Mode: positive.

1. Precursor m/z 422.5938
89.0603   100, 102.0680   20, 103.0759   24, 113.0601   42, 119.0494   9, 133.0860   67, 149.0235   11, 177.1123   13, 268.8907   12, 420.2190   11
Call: Small ions: 113.0601 C6H9O2+, 103.0759 C5H11O2+, 89.0603 C4H9O2+. Elutes at 393 s.

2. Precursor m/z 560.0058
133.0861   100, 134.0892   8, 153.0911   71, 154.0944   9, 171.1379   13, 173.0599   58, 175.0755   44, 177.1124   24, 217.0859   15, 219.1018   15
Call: No annotation. Elutes at 397 s.

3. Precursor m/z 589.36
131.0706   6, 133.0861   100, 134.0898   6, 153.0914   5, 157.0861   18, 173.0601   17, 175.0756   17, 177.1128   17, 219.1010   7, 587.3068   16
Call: Small ions: 131.0706 C6H11O3+. Elutes at 392 s.

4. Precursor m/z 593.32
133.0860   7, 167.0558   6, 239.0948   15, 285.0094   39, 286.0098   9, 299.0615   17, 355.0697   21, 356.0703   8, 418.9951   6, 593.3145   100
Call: Reads as siloxane background ion. Elutes at 393 s.

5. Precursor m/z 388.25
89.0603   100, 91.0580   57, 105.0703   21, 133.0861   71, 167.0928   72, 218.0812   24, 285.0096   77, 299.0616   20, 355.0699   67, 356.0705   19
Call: Likely magnesium adduct ion: MgC14H37N4O5Na+. Elutes at 391 s.

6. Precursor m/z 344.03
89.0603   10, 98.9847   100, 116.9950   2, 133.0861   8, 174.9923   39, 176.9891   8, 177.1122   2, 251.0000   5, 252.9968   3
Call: Small ions: 89.0603 C4H9O2+. Elutes at 390 s.

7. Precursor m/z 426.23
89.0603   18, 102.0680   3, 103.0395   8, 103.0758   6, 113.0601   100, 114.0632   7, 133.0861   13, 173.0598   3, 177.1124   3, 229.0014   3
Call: Small ions: 113.0601 C6H9O2+, 103.0758 C5H11O2+, 103.0395 C4H7O3+, 89.0603 C4H9O2+. Elutes at 392 s.

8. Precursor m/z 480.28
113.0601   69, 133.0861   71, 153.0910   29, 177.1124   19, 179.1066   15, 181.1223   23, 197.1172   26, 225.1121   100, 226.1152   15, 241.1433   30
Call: Small ions: 113.0601 C6H9O2+. Elutes at 396 s.

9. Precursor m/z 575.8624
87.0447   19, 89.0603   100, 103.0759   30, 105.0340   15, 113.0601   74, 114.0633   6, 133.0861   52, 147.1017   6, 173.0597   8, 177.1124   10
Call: Small ions: 113.0601 C6H9O2+, 103.0759 C5H11O2+, 89.0603 C4H9O2+, 87.0447 C4H7O2+. Elutes at 390 s.

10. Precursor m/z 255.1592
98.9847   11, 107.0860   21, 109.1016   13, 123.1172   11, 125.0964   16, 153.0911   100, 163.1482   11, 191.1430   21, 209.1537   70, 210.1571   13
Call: Small ions: 125.0964 C8H13O+, 123.1172 C9H15+, 109.1016 C8H13+, 107.0860 C8H11+. Elutes at 389 s.

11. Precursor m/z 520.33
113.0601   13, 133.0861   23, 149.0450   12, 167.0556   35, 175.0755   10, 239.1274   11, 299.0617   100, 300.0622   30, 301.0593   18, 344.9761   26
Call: Reads as siloxane background ion. Elutes at 397 s.

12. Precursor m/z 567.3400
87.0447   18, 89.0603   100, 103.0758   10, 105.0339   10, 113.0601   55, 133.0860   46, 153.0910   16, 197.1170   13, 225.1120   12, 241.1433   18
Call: Small ions: 113.0601 C6H9O2+, 103.0758 C5H11O2+, 89.0603 C4H9O2+, 87.0447 C4H7O2+. Elutes at 392 s.

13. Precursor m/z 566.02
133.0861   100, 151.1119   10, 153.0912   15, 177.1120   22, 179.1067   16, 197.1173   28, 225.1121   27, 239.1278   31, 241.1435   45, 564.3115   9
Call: Unassigned. Elutes at 397 s.

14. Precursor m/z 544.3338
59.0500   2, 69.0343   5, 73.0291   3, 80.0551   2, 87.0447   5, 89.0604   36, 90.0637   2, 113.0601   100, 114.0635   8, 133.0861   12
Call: Small ions: 113.0601 C6H9O2+, 89.0604 C4H9O2+, 69.0343 C4H5O+. Elutes at 389 s.

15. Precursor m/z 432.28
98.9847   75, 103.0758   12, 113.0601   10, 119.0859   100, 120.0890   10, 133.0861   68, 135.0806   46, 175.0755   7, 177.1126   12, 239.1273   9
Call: Small ions: 135.0806 C9H11O+, 119.0859 C9H11+, 113.0601 C6H9O2+, 103.0758 C5H11O2+. Elutes at 393 s.

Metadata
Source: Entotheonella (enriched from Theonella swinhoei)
Instrument: Q Exactive
Study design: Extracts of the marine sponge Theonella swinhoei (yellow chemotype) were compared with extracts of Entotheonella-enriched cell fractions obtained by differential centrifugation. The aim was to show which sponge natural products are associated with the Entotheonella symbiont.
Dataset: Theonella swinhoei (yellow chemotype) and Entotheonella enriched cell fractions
